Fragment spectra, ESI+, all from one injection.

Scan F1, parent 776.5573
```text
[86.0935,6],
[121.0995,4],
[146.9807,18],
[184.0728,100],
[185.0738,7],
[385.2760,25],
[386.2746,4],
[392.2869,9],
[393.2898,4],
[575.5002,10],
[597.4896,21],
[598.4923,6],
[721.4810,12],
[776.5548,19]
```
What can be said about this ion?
Tentative composition C45H79NO7P+. RT = 521 s.
Annotated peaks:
184.0728: C5H15NO4P+
575.5002: C37H67O4+
776.5548: precursor

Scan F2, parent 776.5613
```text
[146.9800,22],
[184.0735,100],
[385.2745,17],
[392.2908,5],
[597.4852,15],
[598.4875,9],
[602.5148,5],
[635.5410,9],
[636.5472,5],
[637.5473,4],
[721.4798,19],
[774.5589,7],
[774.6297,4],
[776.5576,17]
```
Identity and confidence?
Tentative composition C45H79NO7P+. Class: Glycerophospholipids. RT = 527 s.
Annotated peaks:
184.0735: C5H15NO4P+
385.2745: C25H37O3+
602.5148: C38H68NO4+ (C7H11O3P lost)
635.5410: C43H71O3+ (C2H8NO4P lost)
776.5576: precursor

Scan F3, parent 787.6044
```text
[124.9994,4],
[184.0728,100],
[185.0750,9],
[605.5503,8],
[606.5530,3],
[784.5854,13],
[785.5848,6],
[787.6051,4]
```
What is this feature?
Composition C44H85NO8P+; not identified further. Class: Glycerophospholipids. What was isolated is the M+1 isotope of that ion. RT = 528 s

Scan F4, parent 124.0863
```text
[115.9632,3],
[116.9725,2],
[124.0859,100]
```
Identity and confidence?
Tentative composition C6H10N3+. This scan alone may not settle the call. RT = 537 s

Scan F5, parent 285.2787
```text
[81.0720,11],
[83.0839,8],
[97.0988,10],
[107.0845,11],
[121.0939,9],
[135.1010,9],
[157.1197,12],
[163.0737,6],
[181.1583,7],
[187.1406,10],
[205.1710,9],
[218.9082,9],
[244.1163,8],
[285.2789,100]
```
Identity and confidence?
Tentative composition C18H37O2+. RT = 537 s

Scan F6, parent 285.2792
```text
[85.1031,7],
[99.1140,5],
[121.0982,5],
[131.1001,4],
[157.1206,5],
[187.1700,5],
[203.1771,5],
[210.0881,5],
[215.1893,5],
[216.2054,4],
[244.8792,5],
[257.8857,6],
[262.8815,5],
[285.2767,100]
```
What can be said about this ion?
Composition C18H37O2+; not identified further. This scan alone may not settle the call. RT = 538 s

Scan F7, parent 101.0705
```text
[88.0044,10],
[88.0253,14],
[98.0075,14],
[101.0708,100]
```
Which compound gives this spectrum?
Tentative composition C4H9N2O+. This scan alone may not settle the call. RT = 538 s

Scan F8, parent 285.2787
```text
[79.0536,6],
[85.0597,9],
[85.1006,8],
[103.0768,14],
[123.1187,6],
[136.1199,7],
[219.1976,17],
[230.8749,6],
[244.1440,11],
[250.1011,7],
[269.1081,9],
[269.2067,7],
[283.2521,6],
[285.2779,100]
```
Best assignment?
Tentative composition C18H37O2+. RT = 539 s

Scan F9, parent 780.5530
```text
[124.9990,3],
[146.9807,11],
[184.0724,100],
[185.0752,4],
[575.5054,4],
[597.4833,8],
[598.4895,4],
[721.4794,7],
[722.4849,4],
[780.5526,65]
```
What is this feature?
Tentative composition C42H80NNaO8P+. Class: Glycerophospholipids. RT = 542 s.
Annotated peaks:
146.9807: C2H5NaO4P+
721.4794: C39H71NaO8P+ (C3H9N lost)
780.5526: precursor

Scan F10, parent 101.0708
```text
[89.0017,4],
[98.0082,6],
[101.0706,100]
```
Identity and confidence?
Tentative composition C4H9N2O+. This scan alone may not settle the call. RT = 543 s

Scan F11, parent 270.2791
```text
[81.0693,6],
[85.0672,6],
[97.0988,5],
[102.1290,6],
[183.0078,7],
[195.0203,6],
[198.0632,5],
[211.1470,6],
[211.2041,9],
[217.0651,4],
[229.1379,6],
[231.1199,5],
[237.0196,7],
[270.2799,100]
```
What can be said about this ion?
Tentative composition C17H36NO+. RT = 544 s

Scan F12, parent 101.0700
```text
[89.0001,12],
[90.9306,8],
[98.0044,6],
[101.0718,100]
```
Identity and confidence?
Tentative composition C4H9N2O+. This scan alone may not settle the call. RT = 545 s

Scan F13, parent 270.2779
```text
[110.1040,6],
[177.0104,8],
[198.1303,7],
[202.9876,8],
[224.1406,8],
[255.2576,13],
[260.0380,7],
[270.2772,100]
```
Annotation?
Tentative composition C17H36NO+. RT = 545 s

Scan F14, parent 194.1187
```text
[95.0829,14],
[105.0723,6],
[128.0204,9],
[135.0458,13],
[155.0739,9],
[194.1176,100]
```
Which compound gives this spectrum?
Tentative composition C11H16NO2+. This scan alone may not settle the call. RT = 553 s

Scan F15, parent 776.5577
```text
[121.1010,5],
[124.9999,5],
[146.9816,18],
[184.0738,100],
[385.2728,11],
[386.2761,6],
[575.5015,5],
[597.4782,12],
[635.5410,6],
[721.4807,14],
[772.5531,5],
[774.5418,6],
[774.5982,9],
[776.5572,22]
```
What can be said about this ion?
Tentative composition C45H79NO7P+. Class: Glycerophospholipids. RT = 560 s.
Annotated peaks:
121.1010: C9H13+
124.9999: C2H6O4P+
575.5015: C37H67O4+
635.5410: C43H71O3+ (C2H8NO4P lost)
776.5572: precursor

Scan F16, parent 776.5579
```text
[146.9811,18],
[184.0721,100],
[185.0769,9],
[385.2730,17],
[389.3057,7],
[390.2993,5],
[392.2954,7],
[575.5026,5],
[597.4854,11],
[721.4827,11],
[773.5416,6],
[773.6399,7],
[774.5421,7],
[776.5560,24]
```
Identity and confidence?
Tentative composition C45H79NO7P+. Class: Glycerophospholipids. RT = 561 s.
Annotated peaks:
184.0721: C5H15NO4P+
389.3057: C25H41O3+
390.2993: C24H40NO3+
392.2954: C27H38NO+
575.5026: C37H67O4+
776.5560: precursor

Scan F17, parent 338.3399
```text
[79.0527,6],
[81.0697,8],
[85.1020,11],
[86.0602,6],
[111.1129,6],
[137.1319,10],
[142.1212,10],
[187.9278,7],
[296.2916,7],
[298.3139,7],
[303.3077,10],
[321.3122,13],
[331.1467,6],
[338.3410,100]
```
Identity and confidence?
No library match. Tentative formulas, best first: C22H44NO+ (40% of fragment height). If right, neutral C22H43NO, [M+H]+. If C22H44NO+: assigned ions: 321.3122 C22H41O+, 142.1212 C8H16NO+, 137.1319 C10H17+, 86.0602 C4H8NO+, 85.1020 C6H13+, 81.0697 C6H9+, 79.0527 C6H7+. Neutral losses: NH3 to 321.3122, C3H6 to 296.2916. RT = 562 s

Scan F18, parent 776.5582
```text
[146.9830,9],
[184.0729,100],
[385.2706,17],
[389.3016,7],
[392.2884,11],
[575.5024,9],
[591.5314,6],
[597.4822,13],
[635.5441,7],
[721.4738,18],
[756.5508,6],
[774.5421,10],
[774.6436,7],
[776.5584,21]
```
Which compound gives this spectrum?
Tentative composition C45H79NO7P+. RT = 562 s.
Annotated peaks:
146.9830: C4H4O4P+
184.0729: C5H15NO4P+
389.3016: C25H41O3+
392.2884: C20H43NO4P+
575.5024: C37H67O4+
591.5314: C38H71O4+ (C7H8NO3P lost)
776.5584: precursor

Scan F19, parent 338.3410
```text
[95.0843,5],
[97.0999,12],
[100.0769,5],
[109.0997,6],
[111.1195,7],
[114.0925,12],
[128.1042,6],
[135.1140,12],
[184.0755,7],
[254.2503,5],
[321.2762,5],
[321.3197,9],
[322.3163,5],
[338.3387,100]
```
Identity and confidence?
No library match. Formula: undetermined. Fragments with one fitting formula: 97.0999 C7H13+. RT = 563 s

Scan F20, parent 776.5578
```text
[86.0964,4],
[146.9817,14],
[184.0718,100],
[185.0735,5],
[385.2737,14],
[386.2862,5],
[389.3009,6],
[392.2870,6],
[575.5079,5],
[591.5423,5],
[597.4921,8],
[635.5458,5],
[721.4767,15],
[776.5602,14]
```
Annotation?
Tentative composition C45H79NO7P+. Class: Glycerophospholipids. RT = 564 s.
Annotated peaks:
86.0964: C5H12N+
184.0718: C5H15NO4P+
776.5602: precursor

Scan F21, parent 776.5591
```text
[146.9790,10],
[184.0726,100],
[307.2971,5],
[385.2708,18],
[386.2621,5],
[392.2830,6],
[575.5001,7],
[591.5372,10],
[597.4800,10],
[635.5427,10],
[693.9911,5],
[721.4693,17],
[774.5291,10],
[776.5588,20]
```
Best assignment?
Tentative composition C45H79NO7P+. Class: Glycerophospholipids. RT = 571 s.
Annotated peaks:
184.0726: C5H15NO4P+
307.2971: C21H39O+
575.5001: C37H67O4+
635.5427: C43H71O3+ (C2H8NO4P lost)
776.5588: precursor

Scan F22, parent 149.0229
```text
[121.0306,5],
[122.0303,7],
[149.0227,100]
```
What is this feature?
Tentative composition C8H5O3+. May be an in-source fragment. RT = 573 s

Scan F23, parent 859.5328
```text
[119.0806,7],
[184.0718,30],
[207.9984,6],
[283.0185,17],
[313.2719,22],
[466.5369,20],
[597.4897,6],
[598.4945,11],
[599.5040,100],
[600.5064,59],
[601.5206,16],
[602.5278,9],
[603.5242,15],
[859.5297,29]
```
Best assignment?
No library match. Formula: undetermined. Fragments with one fitting formula: 119.0806 C4H11N2O2+. RT = 575 s

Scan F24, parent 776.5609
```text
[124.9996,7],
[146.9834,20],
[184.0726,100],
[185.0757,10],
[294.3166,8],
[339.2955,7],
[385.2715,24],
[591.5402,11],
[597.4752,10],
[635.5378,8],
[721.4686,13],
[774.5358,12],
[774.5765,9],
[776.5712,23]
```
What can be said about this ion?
Tentative composition C45H79NO7P+. Class: Glycerophospholipids. This scan alone may not settle the call. RT = 581 s.
Annotated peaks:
124.9996: C2H6O4P+
146.9834: C4H4O4P+
184.0726: C5H15NO4P+
294.3166: C20H40N+
635.5378: C43H71O3+ (C2H8NO4P lost)

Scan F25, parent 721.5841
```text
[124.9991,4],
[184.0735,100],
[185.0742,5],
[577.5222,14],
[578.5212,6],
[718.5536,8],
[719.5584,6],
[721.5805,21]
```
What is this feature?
C39H82N2O7P+; most likely C39H81N2O7P as [M+H]+. No structure assigned. This scan alone may not settle the call. RT = 581 s.
Annotated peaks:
184.0735: C5H15NO4P+
578.5212: C33H73NO4P+ (C6H9NO3 lost)
721.5805: precursor

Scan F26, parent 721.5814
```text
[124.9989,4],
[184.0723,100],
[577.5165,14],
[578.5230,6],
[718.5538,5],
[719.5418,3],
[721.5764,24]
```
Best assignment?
C39H82N2O7P+; most likely C39H81N2O7P as [M+H]+. No structure assigned. This scan alone may not settle the call. RT = 583 s.
Annotated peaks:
184.0723: C5H15NO4P+
578.5230: C33H73NO4P+ (C6H9NO3 lost)
721.5764: precursor

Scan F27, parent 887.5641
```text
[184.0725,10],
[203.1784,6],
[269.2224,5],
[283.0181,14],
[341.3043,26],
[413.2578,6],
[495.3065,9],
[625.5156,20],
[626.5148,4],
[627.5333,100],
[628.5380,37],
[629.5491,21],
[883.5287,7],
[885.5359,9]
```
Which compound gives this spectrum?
A weak lead: PI 38:4, C47H83O13P, [M+H]+. RT = 583 s.
Annotated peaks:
203.1784: C15H23+
341.3043: C21H41O3+
495.3065: C24H48O8P+
627.5333: C41H71O4+
629.5491: C41H73O4+

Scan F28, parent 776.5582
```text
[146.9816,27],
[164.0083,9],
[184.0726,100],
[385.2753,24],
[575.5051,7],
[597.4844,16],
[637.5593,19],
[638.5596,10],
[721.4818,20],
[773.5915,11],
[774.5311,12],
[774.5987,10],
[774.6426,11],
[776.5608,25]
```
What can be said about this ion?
C45H79NO7P+; most likely C45H80NO8P as [M+H-H2O]+. No structure assigned. Class: Glycerophospholipids. RT = 585 s.
Annotated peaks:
184.0726: C5H15NO4P+
637.5593: C43H73O3+ (C2H6NO4P lost)
776.5608: precursor

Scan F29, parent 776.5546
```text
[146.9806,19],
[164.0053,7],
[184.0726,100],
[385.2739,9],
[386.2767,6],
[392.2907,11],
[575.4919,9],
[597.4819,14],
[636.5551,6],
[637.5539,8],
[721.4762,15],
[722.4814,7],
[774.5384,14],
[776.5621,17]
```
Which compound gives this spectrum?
Tentative composition C45H79NO7P+. RT = 588 s.
Annotated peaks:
184.0726: C5H15NO4P+
385.2739: C25H37O3+
637.5539: C43H73O3+ (C2H6NO4P lost)
776.5621: precursor

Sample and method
Organism: Mus musculus
Instrument: maXis
Dataset: CalTech murine model autism study
Tags: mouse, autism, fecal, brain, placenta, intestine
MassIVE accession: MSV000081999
